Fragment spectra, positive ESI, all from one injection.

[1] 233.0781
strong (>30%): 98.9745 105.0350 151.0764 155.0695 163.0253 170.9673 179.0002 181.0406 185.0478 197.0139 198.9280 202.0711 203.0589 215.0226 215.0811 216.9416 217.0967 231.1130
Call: Best ion formula, uncertain: C11H14NaO4+. This ion alone may not settle the call. Much of the strong signal is not assigned to this ion. tR 1.2 min.

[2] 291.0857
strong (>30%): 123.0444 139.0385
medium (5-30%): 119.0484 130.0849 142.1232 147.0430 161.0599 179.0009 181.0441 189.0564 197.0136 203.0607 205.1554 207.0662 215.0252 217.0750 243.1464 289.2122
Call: Tentatively epicatechin, Oc1cc(O)c2c(c1)OC(c1ccc(O)c(O)c1)C(O)C2 or a related isomer (C15H14O6, [M+H]+). tR 1.2 min.
Annotated peaks: m/z 207.0662 C11H11O4+; m/z 161.0599 C10H9O2+; m/z 147.0430 C9H7O2+; m/z 139.0385 C7H7O3+; m/z 123.0444 C7H7O2+; m/z 119.0484 C8H7O+
Possible structures for C15H14O6 [M+H]+ (probability): epicatechin, Oc1cc(O)c2c(c1)OC(c1ccc(O)c(O)c1)C(O)C2 (38%); 3`,4,4`,5,7-Pentahydroxyflavan, Oc1cc(O)c2c(c1)OC(c1ccc(O)c(O)c1)CC2O (8%); 2-(2,3-dihydroxyphenyl)-3,4-dihydro-2H-chromene-3,5,7-triol, Oc1cc(O)c2c(c1)OC(c1cccc(O)c1O)C(O)C2 (3%); not listed (51%)

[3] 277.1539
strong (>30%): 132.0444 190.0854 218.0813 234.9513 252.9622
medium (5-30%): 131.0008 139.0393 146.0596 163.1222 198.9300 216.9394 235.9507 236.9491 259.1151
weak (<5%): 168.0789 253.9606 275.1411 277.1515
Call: Best ion formula, uncertain: C15H21N2O3+. A better scan would help confirm this. Much of the strong signal is not assigned to this ion. tR 1.4 min.

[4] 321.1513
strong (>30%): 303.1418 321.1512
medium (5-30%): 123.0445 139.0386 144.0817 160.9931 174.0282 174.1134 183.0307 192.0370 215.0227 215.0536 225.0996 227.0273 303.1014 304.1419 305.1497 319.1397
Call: Losses from the precursor: H2O to 303.1418. tR 1.4 min.

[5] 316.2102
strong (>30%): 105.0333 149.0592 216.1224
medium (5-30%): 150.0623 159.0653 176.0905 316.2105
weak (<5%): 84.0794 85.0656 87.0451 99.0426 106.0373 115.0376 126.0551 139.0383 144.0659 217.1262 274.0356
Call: Tentatively COC(=O)CCC(=O)OCCN1C(C)(C)CC(O)CC1(C)C or a related isomer (C16H29NO5, [M+H]+). tR 1.4 min.
Annotated peaks: m/z 316.2105 precursor; m/z 216.1224 C10H18NO4+; m/z 176.0905 C7H14NO4+; m/z 159.0653 C7H11O4+; m/z 149.0592 C9H9O2+; m/z 105.0333 C7H5O+; m/z 99.0426 C5H7O2+
Possible structures for C16H29NO5 [M+H]+ (probability): COC(=O)CCC(=O)OCCN1C(C)(C)CC(O)CC1(C)C (41%); C=C(CC(=O)OC)OOCCN1C(C)(C)CC(O)CC1(C)C (7%); COC(=O)CCC(=O)OCCN1C(C)(C)CCC(O)C1(C)C (5%); not listed (47%)

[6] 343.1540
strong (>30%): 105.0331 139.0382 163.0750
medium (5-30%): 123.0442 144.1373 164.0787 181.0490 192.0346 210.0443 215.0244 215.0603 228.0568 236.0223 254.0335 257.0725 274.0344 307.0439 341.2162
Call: Likely Di(propylene glycol) dibenzoate, CC(COCC(C)OC(=O)c1ccccc1)OC(=O)c1ccccc1 or a close isomer (C20H22O5, [M+H]+). Likely class: Benzene and substituted derivatives. tR 1.6 min.
Annotated peaks: m/z 181.0490 C9H9O4+; m/z 163.0750 C10H11O2+; m/z 139.0382 C7H7O3+; m/z 123.0442 C7H7O2+; m/z 105.0331 C7H5O+
Possible structures for C20H22O5 [M+H]+ (probability): Di(propylene glycol) dibenzoate, CC(COCC(C)OC(=O)c1ccccc1)OC(=O)c1ccccc1 (47%); 3-(2-benzoyloxypropoxy)propyl benzoate, CC(COCCCOC(=O)c1ccccc1)OC(=O)c1ccccc1 (12%); 2-(2-benzoyloxypropoxy)propyl benzoate, CC(COC(=O)c1ccccc1)OCC(C)OC(=O)c1ccccc1 (8%); not listed (33%)

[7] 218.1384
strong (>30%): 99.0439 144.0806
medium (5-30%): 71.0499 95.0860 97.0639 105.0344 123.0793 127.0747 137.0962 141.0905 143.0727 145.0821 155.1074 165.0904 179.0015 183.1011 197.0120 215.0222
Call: The ion is C10H20NO4+. tR 1.7 min.
Annotated peaks: m/z 183.1011 C10H15O3+; m/z 165.0904 C10H13O2+; m/z 155.1074 C9H15O2+; m/z 141.0905 C8H13O2+; m/z 137.0962 C9H13O+; m/z 127.0747 C7H11O2+; m/z 123.0793 C8H11O+; m/z 105.0344 C7H5O+; m/z 99.0439 C5H7O2+; m/z 97.0639 C6H9O+; m/z 95.0860 C7H11+; m/z 71.0499 C4H7O+

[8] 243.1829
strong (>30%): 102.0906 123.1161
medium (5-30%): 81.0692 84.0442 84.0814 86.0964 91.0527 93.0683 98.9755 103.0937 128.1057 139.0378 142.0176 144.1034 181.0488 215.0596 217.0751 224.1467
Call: Fragments with one fitting formula: 86.0964 C5H12N+, 84.0814 C5H10N+, 84.0442 C4H6NO+. tR 1.7 min.

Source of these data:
Organism: Homo sapiens
Acquired on: impact
Clinical group: healthy
Extract: methanol-water (1:1)
Material: feces
Method: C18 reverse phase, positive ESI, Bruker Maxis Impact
Data set: SEED Grants - - Fecal
Keywords: GNPS, SEED Grants, Metabolomics, Fecal
MassIVE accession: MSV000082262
